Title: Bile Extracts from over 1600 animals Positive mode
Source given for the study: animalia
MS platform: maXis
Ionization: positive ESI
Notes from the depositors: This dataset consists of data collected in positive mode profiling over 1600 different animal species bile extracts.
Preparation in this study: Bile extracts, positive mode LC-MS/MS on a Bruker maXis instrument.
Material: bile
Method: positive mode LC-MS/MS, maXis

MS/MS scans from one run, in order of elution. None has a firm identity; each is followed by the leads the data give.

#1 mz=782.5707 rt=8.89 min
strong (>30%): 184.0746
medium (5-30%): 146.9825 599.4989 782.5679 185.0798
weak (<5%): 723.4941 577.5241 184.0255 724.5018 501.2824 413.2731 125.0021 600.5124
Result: Ion formula C42H82NNaO8P+; adduct and structure open. This scan alone may not settle the call. Confidence 0.96.

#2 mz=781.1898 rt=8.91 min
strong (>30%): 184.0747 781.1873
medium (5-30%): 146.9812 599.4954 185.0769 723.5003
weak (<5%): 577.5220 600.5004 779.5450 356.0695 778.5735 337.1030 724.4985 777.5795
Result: Likely siloxane background ion. This scan alone may not settle the call. Confidence 0.93.

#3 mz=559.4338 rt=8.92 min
strong (>30%): 275.1600 [C15H24NaO3+] 261.1447 [C14H22NaO3+] 559.4290 [C33H60NaO5+ precursor]
medium (5-30%): 276.1645 557.4203 262.1505 263.1269 277.1717
weak (<5%): 273.1428 277.1042 274.1382 302.1876 303.1915 557.5713
Result: Tentative composition C33H60NaO5+. Confidence 0.60.

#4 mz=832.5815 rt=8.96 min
strong (>30%): 649.5162 146.9828 773.5111 [C43H75NaO8P+ loss of C3H9N] 650.5202 832.5786 [C46H84NNaO8P+ precursor] 184.0755 [C12H10NO+]
medium (5-30%): 627.5312 774.5115 341.3027 [C21H41O3+] 651.5240 628.5284 830.5635 489.2350 [C25H39NaO6P+] 775.5202 [C43H77NaO8P+ loss of C3H7N]
Result: Tentative composition C46H84NNaO8P+. Confidence 0.61.

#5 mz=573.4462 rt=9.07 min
strong (>30%): 261.1453 [C14H22NaO3+]
medium (5-30%): 573.4464 [C34H62NaO5+ precursor] 262.1510
weak (<5%): 289.1758 [C16H26NaO3+] 275.1632 291.1583 571.4389
Result: Tentative composition C34H62NaO5+. This scan alone may not settle the call. Confidence 0.74.

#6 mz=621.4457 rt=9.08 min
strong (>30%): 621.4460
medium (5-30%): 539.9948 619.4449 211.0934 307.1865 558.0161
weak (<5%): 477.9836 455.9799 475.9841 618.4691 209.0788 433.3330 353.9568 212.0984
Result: Tentative composition C38H62NaO5+. This ion alone may not settle the call.

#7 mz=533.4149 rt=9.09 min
strong (>30%): 249.1451 [C13H22NaO3+]
medium (5-30%): 533.4135 [C31H58NaO5+ precursor] 277.1754 [C15H26NaO3+] 250.1480
weak (<5%): 278.1784 251.1552
Result: Tentative composition C31H58NaO5+. Confidence 0.70.

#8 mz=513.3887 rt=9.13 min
strong (>30%): 201.0882 [C8H13N2O4+] 513.3867 [C28H53N2O6+ precursor]
medium (5-30%): 202.0929 219.0954 [C8H15N2O5+]
weak (<5%): 256.2648 [C16H34NO+] 511.3956 217.1160 259.1656 111.0472
Result: Tentative composition C28H53N2O6+. This scan alone may not settle the call. Confidence 0.75.

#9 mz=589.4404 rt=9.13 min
strong (>30%): 333.2027 [C18H30NaO4+] 589.4428 [C34H62NaO6+ precursor]
medium (5-30%): 275.1209 587.4240 334.2030 587.4591 305.1754 [C18H25O4+] 331.1830 276.1221
weak (<5%): 249.1106 303.1893 586.4536 306.1572 303.1634
Result: Tentative composition C34H62NaO6+. This ion alone may not settle the call. Confidence 0.75.

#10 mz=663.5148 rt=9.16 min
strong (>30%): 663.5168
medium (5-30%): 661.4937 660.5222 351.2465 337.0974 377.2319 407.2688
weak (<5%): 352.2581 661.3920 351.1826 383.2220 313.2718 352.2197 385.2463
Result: Tentative composition C38H72NaO7+. This scan alone may not settle the call.

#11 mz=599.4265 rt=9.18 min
strong (>30%): 315.1555 [C17H24NaO4+]
medium (5-30%): 599.4308 [C35H60NaO6+ precursor] 316.1593 317.1669 319.1862 [C17H28NaO4+] 445.3610 [C27H50NaO3+]
weak (<5%): 597.4442 319.2178 411.3638 443.3473
Result: Tentative composition C35H60NaO6+. This ion alone may not settle the call. Confidence 0.80.

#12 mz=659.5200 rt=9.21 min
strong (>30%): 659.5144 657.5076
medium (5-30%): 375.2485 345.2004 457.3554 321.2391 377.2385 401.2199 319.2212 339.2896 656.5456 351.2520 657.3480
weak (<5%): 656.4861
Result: Ion formula C39H72NaO6+; adduct and structure open. This scan alone may not settle the call.

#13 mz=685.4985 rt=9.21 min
strong (>30%): 401.2275 [C22H34NaO5+] 685.5032 [C40H70NaO7+ precursor]
medium (5-30%): 402.2319 683.4844 399.2060
weak (<5%): 403.2294 400.2334 401.1186
Result: Tentative composition C40H70NaO7+. Confidence 0.64.

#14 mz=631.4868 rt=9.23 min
strong (>30%): 317.1710 [C17H26NaO4+] 631.4890 [C37H68NaO6+ precursor]
medium (5-30%): 629.3673 629.4740 318.1755 319.2243 349.2034 345.1949 319.1877
weak (<5%): 375.2444 347.2123 313.2738 316.1639
Result: Likely formula C37H68O6 ([M+Na]+, ion C37H68NaO6+). This scan alone may not settle the call. Confidence 0.89.

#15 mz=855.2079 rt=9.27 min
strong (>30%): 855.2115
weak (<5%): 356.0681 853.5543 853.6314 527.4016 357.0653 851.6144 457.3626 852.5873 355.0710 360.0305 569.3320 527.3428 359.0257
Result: Tentative composition C42H40NaO18+. This scan alone may not settle the call.
